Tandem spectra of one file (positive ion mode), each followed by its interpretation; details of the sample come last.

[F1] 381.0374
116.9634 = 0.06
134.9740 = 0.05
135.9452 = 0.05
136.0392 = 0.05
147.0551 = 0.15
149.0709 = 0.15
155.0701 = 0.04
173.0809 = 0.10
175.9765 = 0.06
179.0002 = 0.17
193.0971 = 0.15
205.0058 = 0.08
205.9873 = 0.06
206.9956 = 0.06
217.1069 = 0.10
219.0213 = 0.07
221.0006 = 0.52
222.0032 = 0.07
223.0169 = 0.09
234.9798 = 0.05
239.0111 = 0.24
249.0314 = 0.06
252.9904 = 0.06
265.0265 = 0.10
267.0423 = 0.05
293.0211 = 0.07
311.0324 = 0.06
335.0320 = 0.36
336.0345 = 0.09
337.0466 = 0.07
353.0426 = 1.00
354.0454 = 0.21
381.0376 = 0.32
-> Likely metal adduct ion. (p = 0.66). Elutes at 2.8 min.

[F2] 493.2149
116.0721 = 0.01 = C5H10NO2+
155.0719 = 0.01
276.1971 = 0.01 = C17H26NO2+
283.1191 = 0.01 = C14H19O6+
327.1458 = 0.01
345.1519 = 0.02 = C14H26NaO8+
365.1539 = 0.01
493.2144 = 1.00 = precursor
-> C22H34N2NaO9+; most likely C22H34N2O9 as [M+Na]+. No structure assigned. This ion alone may not settle the call. (p = 0.88). Elutes at 2.8 min.

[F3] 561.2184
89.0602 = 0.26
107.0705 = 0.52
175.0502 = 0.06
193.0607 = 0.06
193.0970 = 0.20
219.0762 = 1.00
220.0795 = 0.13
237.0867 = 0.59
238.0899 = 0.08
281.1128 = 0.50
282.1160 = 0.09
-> Low-mass fragments fit 107.0705 C4H11O3+, 89.0602 C4H9O2+. Elutes at 2.8 min.

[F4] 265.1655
75.1003 = 0.35
85.0653 = 0.08 = C5H9O+
87.0445 = 0.15 = C4H7O2+
89.0601 = 0.09
100.0760 = 0.74 = C5H10NO+
101.0793 = 0.05
103.0756 = 0.60 = C5H11O2+
129.0910 = 0.10 = C7H13O2+
133.0861 = 0.05
147.1014 = 0.10
149.0709 = 0.07 = C8H9N2O+
175.0499 = 0.05
192.0767 = 0.11 = C9H10N3O2+ loss of C4H11N
248.1390 = 0.61 = C13H18N3O2+ loss of NH3
249.1421 = 0.12
249.1693 = 0.04
265.1655 = 1.00 = precursor
-> Best ion formula, uncertain: C13H21N4O2+. A better scan would help confirm this. (p = 0.74). Elutes at 2.8 min.

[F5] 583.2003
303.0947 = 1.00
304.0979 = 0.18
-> Tentative formulas, best first: C22H35N2O16+ (score 0.13, explains 100%). Elutes at 2.8 min.

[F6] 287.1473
124.0871 = 0.05 = C6H10N3+
206.1650 = 0.06 = C12H20N3+ loss of CNNaO2
214.0585 = 0.94 = C9H9N3NaO2+ loss of C4H11N
215.0618 = 0.11
287.1476 = 1.00 = precursor
-> Best ion formula, uncertain: C13H20N4NaO2+. This ion alone may not settle the call. (p = 0.72). Elutes at 2.8 min.

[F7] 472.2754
89.0602 = 0.28 = C4H9O2+
101.0601 = 0.04 = C5H9O2+
111.0443 = 0.12 = C6H7O2+
129.0547 = 0.05 = C6H9O3+
133.0859 = 0.20
155.0701 = 0.46
156.0736 = 0.05
173.0807 = 1.00
174.0841 = 0.11
177.1120 = 0.05 = C8H17O4+
217.1068 = 0.20 = C10H17O5+
261.1329 = 0.22
262.1362 = 0.04
305.1590 = 0.09
327.2007 = 0.08 = C14H31O8+
349.1852 = 0.06
437.2377 = 0.15 = C20H37O10+ loss of H2O + NH3
438.2413 = 0.04
-> [M+NH4]+ of C20H38O11; a weak lead is O=C(O)CCCCC(=O)OCCOCCOCCOCCOCCOCCOCCO or something close to it. (p = 0.51). Elutes at 2.8 min.
Candidates for C20H38O11 [M+NH4]+, with the chance of each: O=C(O)CCCCC(=O)OCCOCCOCCOCCOCCOCCOCCO 0.42 | none of these 0.58

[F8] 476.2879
95.0163 = 0.11 = C2H7O2S+
103.0757 = 1.00 = C5H11O2+
104.0789 = 0.06
121.0317 = 0.04 = C4H9O2S+
135.0472 = 0.07 = C5H11O2S+
147.0471 = 0.31 = C6H11O2S+
147.1014 = 0.35 = C7H15O3+
165.0577 = 0.05
179.0732 = 0.07
191.0732 = 0.16 = C8H15O3S+
212.2007 = 0.12 = C13H26NO+
235.0992 = 0.09 = C10H19O4S+
331.1716 = 0.04
349.1830 = 0.06
-> Best ion formula, uncertain: C20H46NO9S+. (p = 0.69). Elutes at 2.8 min.

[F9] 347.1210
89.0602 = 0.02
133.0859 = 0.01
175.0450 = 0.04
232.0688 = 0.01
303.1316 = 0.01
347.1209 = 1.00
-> Precursor loses CO2 to 303.1316. Low-mass fragments fit 89.0602 C4H9O2+. Elutes at 2.8 min.

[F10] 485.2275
87.0455 = 0.01 = C4H7O2+
89.0602 = 0.02
101.0601 = 0.08 = C5H9O2+
103.0768 = 0.07 = C5H11O2+
133.0876 = 0.01
147.0488 = 0.01
147.1033 = 0.01
155.0722 = 0.01
173.0830 = 0.01
189.1019 = 0.01 = C11H13N2O+
293.1371 = 0.03
294.1440 = 0.01
319.1161 = 0.11 = C16H16N4NaO2+
320.1193 = 0.02
337.1646 = 0.02
362.1215 = 0.02 = C17H17N5NaO3+
363.1430 = 0.10 = C18H20N4NaO3+
364.1465 = 0.02
485.2263 = 1.00 = precursor
-> C25H30N6NaO3+; most likely C25H30N6O3 as [M+Na]+. No structure assigned. A better scan would help confirm this. (p = 0.73). Elutes at 2.9 min.

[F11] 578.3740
87.0445 = 0.10 = C4H7O2+
89.0602 = 0.91 = C4H9O2+
103.0757 = 1.00 = C5H11O2+ from *CCOCCOC
104.0790 = 0.06
117.0911 = 0.04 = C6H13O2+
133.0859 = 0.64
134.0892 = 0.04
147.1014 = 0.38 = C7H15O3+ from *CCOCCOCCOC
177.1120 = 0.20 = C8H17O4+
561.3475 = 0.07 = C25H53O13+ loss of NH3
578.3734 = 0.04 = precursor
-> [M+NH4]+ of C25H52O13, probably COCCOCCOCCOCCOCCOCCOCCOCCOCCOCCOCCOCCO. Class: Organooxygen compounds. (p = 0.70). Elutes at 2.9 min.
Candidates for C25H52O13 [M+NH4]+, with the chance of each: COCCOCCOCCOCCOCCOCCOCCOCCOCCOCCOCCOCCO 0.70 | none of these 0.30

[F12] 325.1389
89.0602 = 0.36 = C4H9O2+
103.0756 = 0.07 = C5H11O2+
107.0705 = 0.04 = C4H11O3+
117.0913 = 0.05 = C6H13O2+
121.0761 = 0.04 = C7H9N2+
133.0859 = 0.09
147.0555 = 0.04 = C8H7N2O+
149.0707 = 0.08 = C8H9N2O+
151.0340 = 0.17
151.0964 = 0.25 = C6H15O4+
175.0501 = 0.10 = C9H7N2O2+
175.0863 = 0.04 = C10H11N2O+
193.0607 = 0.04 = C9H9N2O3+
193.0970 = 0.45 = C10H13N2O2+
194.1003 = 0.07
219.0761 = 0.81 = C11H11N2O3+
220.0793 = 0.11
237.0867 = 1.00 = C11H13N2O4+ loss of C4H8O2
238.0899 = 0.14
251.1017 = 0.04 = C12H15N2O4+ loss of C3H6O2
281.1127 = 0.04 = C13H17N2O5+ loss of C2H4O
-> Best ion formula, uncertain: C15H21N2O6+. The call may need more than this one scan. (p = 0.68). Elutes at 2.9 min.
Candidates for C15H20N2O6 [M+H]+, with the chance of each: Quinoxalinedione + 2Methyl +, Cc1cc2[nH]c(=O)c(=O)n(CC(O)C(O)C(O)CO)c2cc1C 0.46 | Cc1cc2[nH]c(=O)c(=O)[nH]c2c(CC(O)C(O)C(O)CO)c1C 0.03 | none of these 0.51

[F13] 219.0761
83.0497 = 0.02 = C5H7O+
84.0530 = 0.01
86.0970 = 0.03
101.0612 = 0.01
111.0443 = 0.06 = C6H7O2+
112.0477 = 0.06
120.0460 = 0.02
129.0545 = 0.02
130.0582 = 0.02
132.0443 = 0.04 = C8H6NO+ loss of C3H5NO2
147.0551 = 0.25 = C8H7N2O+ loss of C3H4O2
148.0591 = 0.02
150.0548 = 0.01 = C8H8NO2+ loss of C3H3NO
155.0701 = 0.04
156.0734 = 0.11
157.0774 = 0.03
173.0810 = 0.03
174.0841 = 0.10
175.0501 = 0.31 = C9H7N2O2+ loss of C2H4O
175.0888 = 0.03
176.0535 = 0.03
177.0910 = 0.01
219.0762 = 1.00 = precursor
-> Best ion formula, uncertain: C11H11N2O3+. (p = 0.81). Elutes at 2.9 min.

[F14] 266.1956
75.1010 = 0.05
83.0861 = 0.04 = C6H11+
85.0653 = 0.11 = C5H9O+
87.0445 = 0.26 = C4H7O2+
88.0762 = 0.07
89.0602 = 0.16 = C4H9O2+
100.0771 = 0.05
103.0757 = 1.00 = C5H11O2+
104.0790 = 0.07
114.1293 = 0.05
123.0918 = 0.06
129.0910 = 0.15 = C7H13O2+
133.0859 = 0.09
147.1015 = 0.16 = C7H15O3+
149.0709 = 0.13
167.0814 = 0.09
193.0972 = 0.16
227.0624 = 0.05
245.0692 = 0.13
249.1691 = 0.07 = C12H25O5+ loss of NH3
263.0804 = 0.07
-> Best ion formula, uncertain: C12H28NO5+. (p = 0.55). Elutes at 2.9 min.
Candidates for C12H24O5 [M+NH4]+, with the chance of each: 3-[2-[2-[2-(2-methoxyethoxy)ethoxy]ethoxy]ethoxy]prop-1-ene, C=CCOCCOCCOCCOCCOC 0.28 | none of these 0.72

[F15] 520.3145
89.0602 = 0.04 = C4H9O2+
95.0163 = 0.12 = C2H7O2S+
103.0757 = 1.00 = C5H11O2+
104.0790 = 0.06
121.0317 = 0.04 = C4H9O2S+
135.0472 = 0.04 = C5H11O2S+
147.0471 = 0.36 = C6H11O2S+
147.1014 = 0.29 = C7H15O3+
165.0578 = 0.05
179.0732 = 0.04
191.0732 = 0.18 = C8H15O3S+
235.0992 = 0.09 = C10H19O4S+
-> Best ion formula, uncertain: C22H50NO10S+. (p = 0.85). Elutes at 2.9 min.

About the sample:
Source: Homo sapiens
MS platform: Q Exactive
Study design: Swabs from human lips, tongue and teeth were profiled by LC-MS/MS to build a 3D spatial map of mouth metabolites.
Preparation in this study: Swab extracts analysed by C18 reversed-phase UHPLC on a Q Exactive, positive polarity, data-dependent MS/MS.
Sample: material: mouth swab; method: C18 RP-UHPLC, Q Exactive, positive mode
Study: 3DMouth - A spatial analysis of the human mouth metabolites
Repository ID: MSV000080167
